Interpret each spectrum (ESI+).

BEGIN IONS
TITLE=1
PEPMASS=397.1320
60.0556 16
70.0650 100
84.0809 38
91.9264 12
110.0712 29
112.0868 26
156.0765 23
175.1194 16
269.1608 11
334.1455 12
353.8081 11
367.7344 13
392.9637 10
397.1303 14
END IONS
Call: Formula candidates: C20H21N4O3S+ 0.25. Fragments with one fitting formula: 156.0765 C6H10N3O2+, 112.0868 C5H10N3+, 110.0712 C5H8N3+, 84.0809 C5H10N+, 70.0650 C4H8N+. Retention 16.3 min. Energy setting: 50.

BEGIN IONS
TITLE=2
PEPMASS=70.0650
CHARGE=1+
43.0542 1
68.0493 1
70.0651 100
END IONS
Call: Ion formula C4H8N+; adduct and structure open. Retention 16.3 min. Energy setting: 50.

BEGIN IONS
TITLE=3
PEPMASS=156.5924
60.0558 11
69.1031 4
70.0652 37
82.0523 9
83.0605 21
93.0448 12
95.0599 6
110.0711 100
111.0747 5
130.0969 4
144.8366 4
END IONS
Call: No confident match or formula. Retention 16.4 min. Energy setting: 50.

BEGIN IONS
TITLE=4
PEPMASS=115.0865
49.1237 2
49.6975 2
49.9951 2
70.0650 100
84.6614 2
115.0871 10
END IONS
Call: Ion formula C5H11N2O+; adduct and structure open. This scan alone may not settle the call. Confidence 0.98. Retention 16.4 min. Energy setting: 50.
Peak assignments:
  70.0650 C4H8N+ (CH3NO lost)
  115.0871 precursor
Chance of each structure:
  Ornithine, NCCCC(N)C(=O)O as [M+H-H2O]+ (0.29)
  prolinamide, NC(=O)C1CCCN1 as [M+H]+ (0.06)
  3-aminopiperidin-2-one, NC1CCCNC1=O as [M+H]+ (0.03)
  something else (0.62)

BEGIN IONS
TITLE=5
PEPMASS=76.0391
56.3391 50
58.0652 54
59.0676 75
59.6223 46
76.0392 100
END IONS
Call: Best ion formula, uncertain: C2H6NO2+. Much of the strong signal is not assigned to this ion. Retention 16.4 min. Energy setting: 50.

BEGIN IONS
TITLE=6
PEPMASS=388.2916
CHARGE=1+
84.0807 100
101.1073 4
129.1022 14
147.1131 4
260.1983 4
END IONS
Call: C18H38N5O4+; most likely C18H37N5O4 as [M+H]+. No structure assigned. Confidence 0.97. Retention 16.4 min. Energy setting: 50.
Peak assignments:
  84.0807 C5H10N+
  129.1022 C6H13N2O+
Chance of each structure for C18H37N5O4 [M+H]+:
  lysylleucyllysine, CC(C)CC(NC(=O)C(N)CCCCN)C(=O)NC(CCCCN)C(=O)O (0.13)
  leucyllysyllysine, CC(C)CC(N)C(=O)NC(CCCCN)C(=O)NC(CCCCN)C(=O)O (0.04)
  lysylisoleucyllysine, CCC(C)C(NC(=O)C(N)CCCCN)C(=O)NC(CCCCN)C(=O)O (0.04)
  something else (0.79)

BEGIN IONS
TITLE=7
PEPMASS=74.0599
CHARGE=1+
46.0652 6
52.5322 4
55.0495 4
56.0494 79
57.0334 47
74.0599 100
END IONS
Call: C3H8NO+; most likely C3H7NO as [M+H]+. No structure assigned. Confidence 0.89. Retention 16.4 min. Energy setting: 50.
Peak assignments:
  46.0652 C2H8N+ (CO lost)
  56.0494 C3H6N+ (H2O lost)
  57.0334 C3H5O+ (NH3 lost)
  74.0599 precursor
Chance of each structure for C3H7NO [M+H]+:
  Aminoacetone, CC(=O)CN (0.39)
  Propanamide, CCC(N)=O (0.09)
  2-aminoprop-2-en-1-ol, C=C(N)CO (0.03)
  something else (0.49)

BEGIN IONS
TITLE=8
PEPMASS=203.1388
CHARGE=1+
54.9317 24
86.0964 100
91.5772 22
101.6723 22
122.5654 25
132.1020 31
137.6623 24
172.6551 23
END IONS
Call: C9H19N2O3+; most likely C9H18N2O3 as [M+H]+. No structure assigned. Much of the strong signal is not assigned to this ion. Retention 16.4 min. Energy setting: 50.

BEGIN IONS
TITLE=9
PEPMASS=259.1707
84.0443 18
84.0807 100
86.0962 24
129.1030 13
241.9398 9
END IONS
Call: Not annotated. Retention 16.4 min. Energy setting: 50.

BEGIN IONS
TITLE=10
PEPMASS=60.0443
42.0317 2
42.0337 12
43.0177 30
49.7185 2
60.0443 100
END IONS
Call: [M+H]+ of C2H5NO, probably Acetamide, CC(N)=O. Likely class: Carboximidic acids and derivatives. Confidence 0.79. Retention 16.4 min. Energy setting: 50.
Peak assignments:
  42.0337 C2H4N+ (H2O lost)
  43.0177 C2H3O+ (NH3 lost)
  60.0443 precursor
Chance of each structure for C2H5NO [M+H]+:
  Acetamide, CC(N)=O (0.79)
  something else (0.21)

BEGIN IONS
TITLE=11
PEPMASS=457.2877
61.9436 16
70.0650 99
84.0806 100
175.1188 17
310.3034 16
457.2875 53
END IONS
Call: Fragments with one fitting formula: 84.0806 C5H10N+, 70.0650 C4H8N+. Retention 16.4 min. Energy setting: 50.

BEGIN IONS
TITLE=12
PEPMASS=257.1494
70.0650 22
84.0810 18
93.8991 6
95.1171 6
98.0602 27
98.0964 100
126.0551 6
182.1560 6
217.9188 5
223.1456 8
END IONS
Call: C12H21N2O4+; most likely C12H20N2O4 as [M+H]+. No structure assigned. Likely class: Carboxylic acids and derivatives. Confidence 0.74. The spectrum may be mixed. Retention 16.4 min. Energy setting: 50.
Peak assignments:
  70.0650 C4H8N+
  84.0810 C5H10N+
  98.0602 C5H8NO+
  98.0964 C6H12N+
  126.0551 C6H8NO2+
Chance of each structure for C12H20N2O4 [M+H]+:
  CCC(C)C(NC(=O)CN1CCCC1=O)C(=O)O (0.10)
  CC(C)CC(NC(=O)C1CCCN1C=O)C(=O)O (in silico) (0.06)
  CCC(C)C(NC(=O)C1CCCN1C=O)C(=O)O (in silico) (0.05)
  CC(C)CC(NC(=O)CN1CCCC1=O)C(=O)O (0.03)
  something else (0.76)

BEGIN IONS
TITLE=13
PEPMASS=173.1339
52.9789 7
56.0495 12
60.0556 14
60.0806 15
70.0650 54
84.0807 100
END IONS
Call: Unassigned. Retention 16.4 min. Energy setting: 50.

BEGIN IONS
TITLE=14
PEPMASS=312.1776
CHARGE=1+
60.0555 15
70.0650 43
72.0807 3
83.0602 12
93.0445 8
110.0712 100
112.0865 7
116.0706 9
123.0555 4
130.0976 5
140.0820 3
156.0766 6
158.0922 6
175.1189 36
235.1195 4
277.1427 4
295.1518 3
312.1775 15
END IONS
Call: Tentatively arginylhistidine, N=C(N)NCCCC(N)C(=O)NC(Cc1cnc[nH]1)C(=O)O or a related isomer (C12H21N7O3, [M+H]+). Likely class: Carboxylic acids and derivatives. Confidence 0.51. Retention 16.4 min. Energy setting: 50.
Peak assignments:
  70.0650 C4H8N+
  83.0602 C4H7N2+
  93.0445 C5H5N2+
  110.0712 C5H8N3+
  112.0865 C5H10N3+
  116.0706 C5H10NO2+
  130.0976 C5H12N3O+
  156.0766 C6H10N3O2+
  158.0922 C6H12N3O2+
  175.1189 C6H15N4O2+
  312.1775 precursor
Chance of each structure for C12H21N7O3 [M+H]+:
  arginylhistidine, N=C(N)NCCCC(N)C(=O)NC(Cc1cnc[nH]1)C(=O)O (0.32)
  histidylarginine, NC(N)=NCCCC(NC(=O)C(N)Cc1cnc[nH]1)C(=O)O (0.05)
  something else (0.63)

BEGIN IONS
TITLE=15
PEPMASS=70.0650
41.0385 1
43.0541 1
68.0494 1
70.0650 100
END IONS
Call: Ion formula C4H8N+; adduct and structure open. Confidence 0.99. Retention 16.4 min. Energy setting: 50.
Peak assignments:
  41.0385 C3H5+ (CH3N lost)
  43.0541 C3H7+ (HCN lost)
  70.0650 precursor

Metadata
MS platform: Thermo Orbitrap Exploris 240
Run type: pooled QC
Run details: material: Bacterial cells
Study: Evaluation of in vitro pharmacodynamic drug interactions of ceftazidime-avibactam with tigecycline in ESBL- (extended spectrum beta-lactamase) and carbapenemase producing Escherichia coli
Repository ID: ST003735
